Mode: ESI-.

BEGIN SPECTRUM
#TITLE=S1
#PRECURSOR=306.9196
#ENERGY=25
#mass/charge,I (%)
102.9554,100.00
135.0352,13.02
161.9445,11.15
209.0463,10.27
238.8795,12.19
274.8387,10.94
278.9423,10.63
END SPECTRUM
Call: Reads as inorganic or metal-containing ion. A better scan would help confirm this. tR 4.3 min.

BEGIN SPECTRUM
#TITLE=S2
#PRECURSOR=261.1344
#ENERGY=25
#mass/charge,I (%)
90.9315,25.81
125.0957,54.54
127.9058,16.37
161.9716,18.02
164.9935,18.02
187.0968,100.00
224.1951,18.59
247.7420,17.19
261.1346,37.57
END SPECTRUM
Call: Ion formula C12H21O6-; adduct and structure open. The spectrum may be mixed. tR 4.3 min.

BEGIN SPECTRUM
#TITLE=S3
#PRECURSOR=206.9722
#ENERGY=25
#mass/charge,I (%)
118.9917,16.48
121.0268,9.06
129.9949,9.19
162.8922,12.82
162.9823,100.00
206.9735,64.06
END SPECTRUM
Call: Reads as inorganic or metal-containing ion. A better scan would help confirm this. tR 4.3 min.

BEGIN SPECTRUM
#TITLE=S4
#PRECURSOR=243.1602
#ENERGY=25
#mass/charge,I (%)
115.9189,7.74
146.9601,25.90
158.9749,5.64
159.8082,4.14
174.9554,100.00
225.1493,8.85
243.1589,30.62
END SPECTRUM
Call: Tentative composition C13H23O4-. Much of the strong signal is not assigned to this ion. The spectrum may be mixed. tR 4.3 min.

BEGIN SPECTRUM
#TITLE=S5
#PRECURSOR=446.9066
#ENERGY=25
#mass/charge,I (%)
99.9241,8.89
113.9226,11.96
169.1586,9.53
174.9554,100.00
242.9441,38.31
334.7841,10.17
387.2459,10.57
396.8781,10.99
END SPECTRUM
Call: Reads as inorganic or metal-containing ion. tR 4.4 min.

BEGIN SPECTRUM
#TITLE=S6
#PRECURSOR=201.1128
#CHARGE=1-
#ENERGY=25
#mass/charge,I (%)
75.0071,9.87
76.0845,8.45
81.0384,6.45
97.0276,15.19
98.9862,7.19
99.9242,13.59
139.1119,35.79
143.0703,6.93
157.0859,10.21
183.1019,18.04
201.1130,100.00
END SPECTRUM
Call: Tentative composition C10H17O4-. A better scan would help confirm this. The spectrum may be mixed. tR 4.4 min.

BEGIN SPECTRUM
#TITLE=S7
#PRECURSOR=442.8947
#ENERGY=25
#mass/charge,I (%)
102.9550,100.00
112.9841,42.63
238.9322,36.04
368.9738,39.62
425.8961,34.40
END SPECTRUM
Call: Reads as inorganic or metal-containing ion. tR 4.4 min.

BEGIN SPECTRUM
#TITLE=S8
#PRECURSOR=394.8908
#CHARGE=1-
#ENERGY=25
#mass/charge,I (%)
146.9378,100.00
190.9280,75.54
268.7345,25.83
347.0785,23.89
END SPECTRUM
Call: Reads as inorganic or metal-containing ion. tR 4.4 min.

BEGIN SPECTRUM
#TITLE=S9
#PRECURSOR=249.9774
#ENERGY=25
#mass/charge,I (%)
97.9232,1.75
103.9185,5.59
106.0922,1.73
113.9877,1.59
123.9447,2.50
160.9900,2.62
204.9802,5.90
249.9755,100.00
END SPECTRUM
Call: Reads as inorganic or metal-containing ion. tR 4.4 min.

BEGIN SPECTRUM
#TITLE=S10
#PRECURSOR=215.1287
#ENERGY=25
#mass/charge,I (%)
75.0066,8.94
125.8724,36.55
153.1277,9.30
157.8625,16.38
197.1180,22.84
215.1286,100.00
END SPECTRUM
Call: C11H19O4-; most likely C11H20O4 as [M-H]-. No structure assigned. tR 4.4 min.

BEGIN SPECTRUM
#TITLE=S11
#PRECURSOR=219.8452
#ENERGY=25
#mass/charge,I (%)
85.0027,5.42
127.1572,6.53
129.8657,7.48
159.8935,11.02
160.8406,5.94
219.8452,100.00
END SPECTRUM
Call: Reads as inorganic or metal-containing ion. tR 4.4 min.

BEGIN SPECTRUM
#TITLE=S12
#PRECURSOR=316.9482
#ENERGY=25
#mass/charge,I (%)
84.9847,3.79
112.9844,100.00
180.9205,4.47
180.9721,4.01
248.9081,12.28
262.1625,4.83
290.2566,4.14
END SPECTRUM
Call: Reads as inorganic or metal-containing ion. tR 4.4 min.

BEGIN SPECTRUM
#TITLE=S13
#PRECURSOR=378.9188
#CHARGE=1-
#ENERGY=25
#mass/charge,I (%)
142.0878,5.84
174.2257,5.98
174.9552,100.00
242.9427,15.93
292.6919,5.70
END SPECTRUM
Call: Reads as inorganic or metal-containing ion. tR 4.4 min.

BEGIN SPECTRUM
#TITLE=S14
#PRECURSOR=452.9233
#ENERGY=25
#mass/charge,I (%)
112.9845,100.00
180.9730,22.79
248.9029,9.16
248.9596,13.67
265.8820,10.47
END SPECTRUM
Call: Reads as inorganic or metal-containing ion. tR 4.4 min.

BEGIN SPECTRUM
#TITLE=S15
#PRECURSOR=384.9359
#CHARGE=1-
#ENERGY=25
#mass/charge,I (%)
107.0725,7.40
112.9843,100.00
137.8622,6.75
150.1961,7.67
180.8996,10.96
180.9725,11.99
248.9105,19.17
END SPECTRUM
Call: Probably not a sample metabolite as such: salt cluster ion, C6O6F9Na2-. tR 4.4 min.

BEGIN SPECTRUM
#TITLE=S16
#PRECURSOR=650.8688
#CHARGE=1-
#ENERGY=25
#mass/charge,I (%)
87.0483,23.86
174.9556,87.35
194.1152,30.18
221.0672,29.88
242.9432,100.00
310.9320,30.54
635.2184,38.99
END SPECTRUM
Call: Reads as inorganic or metal-containing ion. A better scan would help confirm this. tR 4.4 min.

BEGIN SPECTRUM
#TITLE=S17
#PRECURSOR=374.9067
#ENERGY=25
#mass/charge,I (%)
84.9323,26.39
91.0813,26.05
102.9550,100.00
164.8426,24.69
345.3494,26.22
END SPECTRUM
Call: Reads as inorganic or metal-containing ion. tR 4.4 min.

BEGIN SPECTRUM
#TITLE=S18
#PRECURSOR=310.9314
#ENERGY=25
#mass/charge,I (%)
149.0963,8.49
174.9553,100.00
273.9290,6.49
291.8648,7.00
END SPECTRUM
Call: Reads as inorganic or metal-containing ion. tR 4.4 min.

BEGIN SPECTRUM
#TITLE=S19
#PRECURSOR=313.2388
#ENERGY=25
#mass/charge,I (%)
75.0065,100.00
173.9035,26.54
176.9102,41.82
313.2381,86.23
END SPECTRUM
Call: Tentative composition C18H33O4-. Much of the strong signal is not assigned to this ion. tR 4.4 min.

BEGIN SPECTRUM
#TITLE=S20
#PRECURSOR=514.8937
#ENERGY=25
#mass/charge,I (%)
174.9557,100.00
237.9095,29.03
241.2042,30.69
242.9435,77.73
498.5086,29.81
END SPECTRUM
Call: Reads as inorganic or metal-containing ion. tR 4.4 min.

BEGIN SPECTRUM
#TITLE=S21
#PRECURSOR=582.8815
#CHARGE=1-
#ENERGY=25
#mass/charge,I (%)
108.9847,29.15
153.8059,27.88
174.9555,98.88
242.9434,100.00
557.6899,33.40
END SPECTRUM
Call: Reads as inorganic or metal-containing ion. tR 4.4 min.

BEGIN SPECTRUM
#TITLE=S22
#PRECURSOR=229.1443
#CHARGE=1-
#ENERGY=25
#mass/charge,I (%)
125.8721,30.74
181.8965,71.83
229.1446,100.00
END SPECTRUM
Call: Tentative composition C12H21O4-. A better scan would help confirm this. tR 4.4 min.

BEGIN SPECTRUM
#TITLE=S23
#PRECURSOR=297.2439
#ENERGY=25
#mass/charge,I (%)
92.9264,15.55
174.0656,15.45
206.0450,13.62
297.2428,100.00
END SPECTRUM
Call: Tentative composition C18H33O3-. tR 4.5 min.

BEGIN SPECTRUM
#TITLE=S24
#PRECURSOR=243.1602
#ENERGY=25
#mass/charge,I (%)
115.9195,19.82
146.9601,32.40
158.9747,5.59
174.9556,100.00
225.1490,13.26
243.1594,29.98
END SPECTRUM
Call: Tentative composition C13H23O4-. Much of the strong signal is not assigned to this ion. The spectrum may be mixed. tR 4.5 min.

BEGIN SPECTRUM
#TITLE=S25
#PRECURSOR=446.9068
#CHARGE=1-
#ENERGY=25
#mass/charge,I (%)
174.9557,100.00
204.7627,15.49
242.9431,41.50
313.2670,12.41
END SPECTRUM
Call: Reads as inorganic or metal-containing ion. tR 4.5 min.

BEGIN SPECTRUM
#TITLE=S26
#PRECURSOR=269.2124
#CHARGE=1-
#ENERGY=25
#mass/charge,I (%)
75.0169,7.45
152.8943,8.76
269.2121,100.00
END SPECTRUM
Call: Tentative composition C16H29O3-. A better scan would help confirm this. tR 4.5 min.

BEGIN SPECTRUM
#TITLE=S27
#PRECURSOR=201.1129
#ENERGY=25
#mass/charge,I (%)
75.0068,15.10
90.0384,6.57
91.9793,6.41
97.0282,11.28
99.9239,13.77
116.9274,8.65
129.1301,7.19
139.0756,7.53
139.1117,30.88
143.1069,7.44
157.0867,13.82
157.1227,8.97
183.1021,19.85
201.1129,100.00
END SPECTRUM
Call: Tentative composition C10H17O4-. The spectrum may be mixed. tR 4.5 min.

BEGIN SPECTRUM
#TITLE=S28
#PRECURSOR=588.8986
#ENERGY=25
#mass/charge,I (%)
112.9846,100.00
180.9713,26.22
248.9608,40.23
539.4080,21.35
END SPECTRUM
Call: Reads as inorganic or metal-containing ion. tR 4.5 min.

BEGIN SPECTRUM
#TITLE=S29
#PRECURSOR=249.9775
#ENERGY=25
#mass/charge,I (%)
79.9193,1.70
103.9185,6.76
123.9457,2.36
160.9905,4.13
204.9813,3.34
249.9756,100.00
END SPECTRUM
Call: Reads as inorganic or metal-containing ion. tR 4.5 min.

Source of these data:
Source: Homo sapiens
Instrument: Thermo Q Exactive Orbitrap
Sample metadata: a blank or control run
Study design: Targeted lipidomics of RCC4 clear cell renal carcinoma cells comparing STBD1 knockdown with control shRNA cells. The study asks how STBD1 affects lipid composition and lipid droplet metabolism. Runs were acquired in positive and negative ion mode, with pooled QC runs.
Medium: DMEM with 10% fetal bovine serum
Material: renal cancer cells
Method: negative ion mode
Strain: RCC4
Genotype: control shRNA (shNC)
Extract: methanol-chloroform lipid extraction
Dataset: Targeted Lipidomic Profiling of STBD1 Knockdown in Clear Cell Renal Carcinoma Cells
